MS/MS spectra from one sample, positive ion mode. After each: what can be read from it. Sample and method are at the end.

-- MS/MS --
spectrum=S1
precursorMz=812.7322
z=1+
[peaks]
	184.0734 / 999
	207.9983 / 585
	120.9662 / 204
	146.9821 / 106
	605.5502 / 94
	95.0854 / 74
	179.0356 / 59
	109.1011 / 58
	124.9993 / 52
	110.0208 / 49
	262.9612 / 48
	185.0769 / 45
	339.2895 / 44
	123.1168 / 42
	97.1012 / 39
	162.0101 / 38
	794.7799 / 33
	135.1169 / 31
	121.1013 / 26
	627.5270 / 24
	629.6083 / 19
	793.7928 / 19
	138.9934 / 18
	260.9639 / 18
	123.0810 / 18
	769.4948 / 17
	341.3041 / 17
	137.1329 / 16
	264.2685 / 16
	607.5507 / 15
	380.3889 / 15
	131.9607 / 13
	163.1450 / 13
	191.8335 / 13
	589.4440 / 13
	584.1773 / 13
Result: Small ions: 109.1011 C8H13+, 95.0854 C7H11+. Retention 68.6 min.

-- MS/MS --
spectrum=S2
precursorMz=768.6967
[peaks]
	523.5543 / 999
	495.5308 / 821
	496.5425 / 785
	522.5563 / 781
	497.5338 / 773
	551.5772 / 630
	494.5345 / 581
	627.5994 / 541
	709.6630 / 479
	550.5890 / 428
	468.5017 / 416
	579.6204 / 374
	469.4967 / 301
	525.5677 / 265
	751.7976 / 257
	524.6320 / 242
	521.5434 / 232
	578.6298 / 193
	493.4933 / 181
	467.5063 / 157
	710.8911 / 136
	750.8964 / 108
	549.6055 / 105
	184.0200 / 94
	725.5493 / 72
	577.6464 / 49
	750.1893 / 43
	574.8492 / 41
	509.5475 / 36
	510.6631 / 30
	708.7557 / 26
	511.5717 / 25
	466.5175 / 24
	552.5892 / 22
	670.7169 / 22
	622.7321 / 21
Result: Ion formula C47H92NO6+; adduct and structure open. The selected precursor is its M+2 isotope peak. Retention 68.7 min.

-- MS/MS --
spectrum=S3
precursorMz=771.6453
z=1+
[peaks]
	543.4641 / 999 (C32H63O6+)
	515.4423 / 633 (C32H60NaO3+)
	517.4517 / 624
	571.4998 / 591
	599.5552 / 303 (C44H71+)
	489.4252 / 258
	545.4929 / 200
	753.7417 / 161
	521.4861 / 149
	712.7562 / 101
	495.4787 / 93 (C32H63O3+)
	713.7548 / 84
	711.5402 / 84
	549.5148 / 80
	493.4203 / 76
	577.4948 / 62
	752.8334 / 54
	544.4258 / 40
	630.5756 / 40
	467.5108 / 37
	728.6663 / 36
	183.9845 / 36
	516.6075 / 30
	518.4423 / 28
	523.5644 / 27
	529.5739 / 27
	487.3999 / 26
	573.6280 / 25
	754.6582 / 25
	557.4698 / 23
	572.5939 / 23
	531.4415 / 21
	735.7695 / 17
	600.6505 / 14
Result: C47H88NaO6+; most likely C47H88O6 as [M+Na]+. No structure assigned. Class: Glycerolipids. A better scan would help confirm this. Retention 68.8 min.

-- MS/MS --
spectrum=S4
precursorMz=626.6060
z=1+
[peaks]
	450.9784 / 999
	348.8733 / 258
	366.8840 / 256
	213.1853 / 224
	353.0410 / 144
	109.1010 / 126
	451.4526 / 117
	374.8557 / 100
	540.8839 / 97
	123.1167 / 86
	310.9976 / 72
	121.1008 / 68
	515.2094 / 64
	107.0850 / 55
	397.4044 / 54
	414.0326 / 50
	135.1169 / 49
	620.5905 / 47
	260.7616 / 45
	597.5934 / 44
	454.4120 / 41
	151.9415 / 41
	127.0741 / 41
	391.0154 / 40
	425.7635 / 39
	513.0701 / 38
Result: Best ion formula, uncertain: C39H80NO4+. A better scan would help confirm this. Retention 68.8 min.

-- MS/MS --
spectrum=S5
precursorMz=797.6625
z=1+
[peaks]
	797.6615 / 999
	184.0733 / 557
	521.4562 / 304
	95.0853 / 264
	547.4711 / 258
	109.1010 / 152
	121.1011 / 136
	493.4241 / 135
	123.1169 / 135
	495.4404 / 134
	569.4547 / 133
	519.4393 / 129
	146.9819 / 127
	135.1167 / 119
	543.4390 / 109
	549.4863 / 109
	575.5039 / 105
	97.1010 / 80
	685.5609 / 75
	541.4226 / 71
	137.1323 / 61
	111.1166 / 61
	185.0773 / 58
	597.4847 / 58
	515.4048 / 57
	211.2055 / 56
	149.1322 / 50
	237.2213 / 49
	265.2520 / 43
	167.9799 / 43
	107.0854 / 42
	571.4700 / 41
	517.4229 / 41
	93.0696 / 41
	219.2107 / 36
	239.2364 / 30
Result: Small ions: 149.1322 C11H17+, 137.1323 C10H17+, 135.1167 C10H15+, 123.1169 C9H15+, 121.1011 C9H13+, 111.1166 C8H15+, 109.1010 C8H13+, 107.0854 C8H11+, 97.1010 C7H13+, 95.0853 C7H11+, 93.0696 C7H9+. Retention 68.9 min.

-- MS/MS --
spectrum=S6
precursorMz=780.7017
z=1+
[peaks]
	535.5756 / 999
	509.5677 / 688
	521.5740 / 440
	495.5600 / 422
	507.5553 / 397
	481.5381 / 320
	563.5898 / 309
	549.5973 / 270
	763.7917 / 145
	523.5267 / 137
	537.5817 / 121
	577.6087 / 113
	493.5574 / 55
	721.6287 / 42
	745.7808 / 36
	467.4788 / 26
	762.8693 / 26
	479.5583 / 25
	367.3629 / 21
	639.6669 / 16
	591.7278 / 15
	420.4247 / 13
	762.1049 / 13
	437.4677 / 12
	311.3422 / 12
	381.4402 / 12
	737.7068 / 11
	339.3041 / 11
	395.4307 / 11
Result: Ion formula C48H94NO6+; adduct and structure open. A better scan would help confirm this. Retention 69.1 min.

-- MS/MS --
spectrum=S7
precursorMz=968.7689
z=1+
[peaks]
	623.5746 / 999 (C43H75O2+)
	951.8869 / 218
	951.0336 / 95
	695.5888 / 91
	950.1345 / 80
	313.2845 / 54
	625.5341 / 47 (C45H69O+)
	311.1915 / 38
	624.1967 / 37
	908.8788 / 37
	293.2325 / 32
	909.9966 / 27
	621.5784 / 21
	911.0660 / 19
	933.9062 / 18
	782.6646 / 16
	908.0013 / 16
	932.9118 / 14
	905.8669 / 14
	883.8229 / 14
	367.3842 / 13
	892.5592 / 12
	605.6337 / 12
	880.1298 / 11
	629.5908 / 11
	562.5897 / 10
	588.6508 / 10
Result: Best ion formula, uncertain: C63H102NO6+. Retention 69.1 min.

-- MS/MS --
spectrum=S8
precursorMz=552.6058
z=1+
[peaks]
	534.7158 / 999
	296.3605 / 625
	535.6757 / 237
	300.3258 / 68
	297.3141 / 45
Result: Best ion formula, uncertain: C37H78NO+. Retention 69.4 min.

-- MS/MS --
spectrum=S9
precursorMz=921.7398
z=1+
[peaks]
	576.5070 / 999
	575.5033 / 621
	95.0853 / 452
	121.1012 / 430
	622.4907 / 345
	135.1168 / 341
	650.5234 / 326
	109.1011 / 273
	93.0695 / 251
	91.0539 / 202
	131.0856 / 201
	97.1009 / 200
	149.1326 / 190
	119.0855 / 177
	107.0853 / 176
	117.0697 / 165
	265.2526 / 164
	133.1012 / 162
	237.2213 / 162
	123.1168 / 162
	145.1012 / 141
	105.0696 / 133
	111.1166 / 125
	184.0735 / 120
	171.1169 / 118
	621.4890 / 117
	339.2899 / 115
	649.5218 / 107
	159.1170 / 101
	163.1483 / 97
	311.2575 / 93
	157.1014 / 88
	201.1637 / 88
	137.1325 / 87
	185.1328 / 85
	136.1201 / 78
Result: Small ions: 171.1169 C13H15+, 163.1483 C12H19+, 159.1170 C12H15+, 157.1014 C12H13+, 149.1326 C11H17+, 145.1012 C11H13+, 137.1325 C10H17+, 135.1168 C10H15+, 133.1012 C10H13+, 131.0856 C10H11+, 123.1168 C9H15+, 121.1012 C9H13+, 119.0855 C9H11+, 117.0697 C9H9+, 111.1166 C8H15+, 109.1011 C8H13+, 107.0853 C8H11+, 105.0696 C8H9+, 97.1009 C7H13+, 95.0853 C7H11+, 93.0695 C7H9+, 91.0539 C7H7+. Often a marker: 91.0539 (benzyl or tropylium); isomers are possible. Retention 69.4 min.

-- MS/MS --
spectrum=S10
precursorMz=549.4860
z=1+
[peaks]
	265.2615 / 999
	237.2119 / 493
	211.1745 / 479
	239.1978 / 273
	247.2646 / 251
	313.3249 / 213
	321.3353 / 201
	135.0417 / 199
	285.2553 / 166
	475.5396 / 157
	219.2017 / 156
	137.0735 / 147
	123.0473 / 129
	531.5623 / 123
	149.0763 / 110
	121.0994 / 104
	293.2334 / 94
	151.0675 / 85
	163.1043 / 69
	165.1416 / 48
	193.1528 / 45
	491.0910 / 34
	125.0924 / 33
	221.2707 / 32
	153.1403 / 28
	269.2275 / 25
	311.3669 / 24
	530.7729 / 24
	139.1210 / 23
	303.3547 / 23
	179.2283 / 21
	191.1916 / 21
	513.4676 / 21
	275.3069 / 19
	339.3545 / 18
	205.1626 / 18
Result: Ion formula C35H65O4+; adduct and structure open. A better scan would help confirm this. Some main peaks are unassigned, so the spectrum may be mixed. Retention 69.6 min.

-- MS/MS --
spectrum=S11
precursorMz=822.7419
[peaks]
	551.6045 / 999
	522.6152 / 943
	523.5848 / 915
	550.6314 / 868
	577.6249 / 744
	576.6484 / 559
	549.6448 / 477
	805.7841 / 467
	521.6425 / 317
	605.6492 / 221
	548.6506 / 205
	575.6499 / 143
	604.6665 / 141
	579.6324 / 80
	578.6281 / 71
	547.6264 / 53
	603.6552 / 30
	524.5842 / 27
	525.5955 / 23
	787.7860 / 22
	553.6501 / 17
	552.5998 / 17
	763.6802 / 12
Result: Best ion formula, uncertain: C51H98NO6+. The selected precursor is its M+2 isotope peak. Retention 69.7 min.

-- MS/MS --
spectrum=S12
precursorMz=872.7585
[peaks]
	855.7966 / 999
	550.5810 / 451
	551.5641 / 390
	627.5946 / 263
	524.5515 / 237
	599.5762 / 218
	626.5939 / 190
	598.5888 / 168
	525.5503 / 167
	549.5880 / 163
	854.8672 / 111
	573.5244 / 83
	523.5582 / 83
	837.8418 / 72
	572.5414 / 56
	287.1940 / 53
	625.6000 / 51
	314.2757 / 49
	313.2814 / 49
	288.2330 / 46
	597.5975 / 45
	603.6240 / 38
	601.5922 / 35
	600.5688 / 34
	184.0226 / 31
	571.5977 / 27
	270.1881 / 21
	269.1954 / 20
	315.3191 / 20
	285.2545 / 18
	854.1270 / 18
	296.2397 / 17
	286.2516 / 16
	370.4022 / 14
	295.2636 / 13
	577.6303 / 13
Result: Best ion formula, uncertain: C55H100NO6+. The selected precursor is its M+2 isotope peak. Retention 69.7 min.

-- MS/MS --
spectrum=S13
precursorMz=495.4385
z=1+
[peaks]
	95.0853 / 999 (C7H11+)
	109.1011 / 661 (C8H13+)
	383.1409 / 310
	123.1168 / 298 (C9H15+)
	439.2035 / 230
	495.4391 / 204 (C31H59O4+ (precursor))
	97.1010 / 180 (C7H13+)
	327.0780 / 165
	137.1326 / 113 (C10H17+)
	183.1743 / 110 (C12H23O+)
	111.1167 / 110 (C8H15+)
	211.2056 / 106 (C14H27O+)
	165.1644 / 33
	239.2379 / 25
	193.1957 / 23
	151.1486 / 22
Result: Best ion formula, uncertain: C31H59O4+. Retention 69.7 min.

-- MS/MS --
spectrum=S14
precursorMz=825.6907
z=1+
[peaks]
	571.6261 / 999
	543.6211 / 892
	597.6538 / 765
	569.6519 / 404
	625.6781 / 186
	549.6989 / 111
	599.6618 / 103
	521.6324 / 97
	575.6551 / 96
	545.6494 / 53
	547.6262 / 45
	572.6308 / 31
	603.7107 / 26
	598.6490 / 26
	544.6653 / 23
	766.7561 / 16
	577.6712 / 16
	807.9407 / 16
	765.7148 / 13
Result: Ion formula C51H94NaO6+; adduct and structure open. A better scan would help confirm this. Retention 69.7 min.

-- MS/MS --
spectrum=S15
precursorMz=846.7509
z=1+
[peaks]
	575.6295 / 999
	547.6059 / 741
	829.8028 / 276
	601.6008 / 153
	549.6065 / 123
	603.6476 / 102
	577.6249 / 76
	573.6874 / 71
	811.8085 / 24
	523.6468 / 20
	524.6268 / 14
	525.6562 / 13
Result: Best ion formula, uncertain: C53H100NO6+. A better scan would help confirm this. Retention 69.7 min.

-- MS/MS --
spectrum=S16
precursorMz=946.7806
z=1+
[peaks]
	601.5770 / 999 (C37H77O5+)
	929.7595 / 718 (C61H101O6+)
	625.5836 / 547
	673.5684 / 200
	647.5597 / 130 (C41H75O5+)
	603.5692 / 128 (C40H75O3+)
	623.5562 / 120 (C46H71+)
	649.5881 / 100
	599.5416 / 89 (C40H71O3+)
	339.2697 / 81 (C24H35O+)
	627.5528 / 70 (C45H71O+)
	911.8159 / 64
	313.2777 / 57
	311.2374 / 54 (C22H31O+)
	293.1861 / 36
	645.5745 / 26
	269.1850 / 22
	928.0290 / 20
	287.1546 / 20
	629.5900 / 16
	619.6445 / 16
	345.2703 / 15
	887.7611 / 15
	309.2290 / 15
	363.3591 / 14
	361.3340 / 14
	930.4006 / 13
	651.6202 / 13
	643.5858 / 13
	597.5090 / 13
	341.3328 / 12
	886.8229 / 12
	621.5955 / 11
	888.7760 / 11
	819.8051 / 11
	285.2893 / 10
Result: Best ion formula, uncertain: C61H104NO6+. Retention 69.8 min.

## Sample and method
Source: Homo sapiens
Mass spectrometer: LTQ Orbitrap Velos
Material: Calu-3 2B4 cells
Treatment: MERS-CoV expressing RFP infection
Time: 12 hours
Method: lipidomics, positive mode
Study: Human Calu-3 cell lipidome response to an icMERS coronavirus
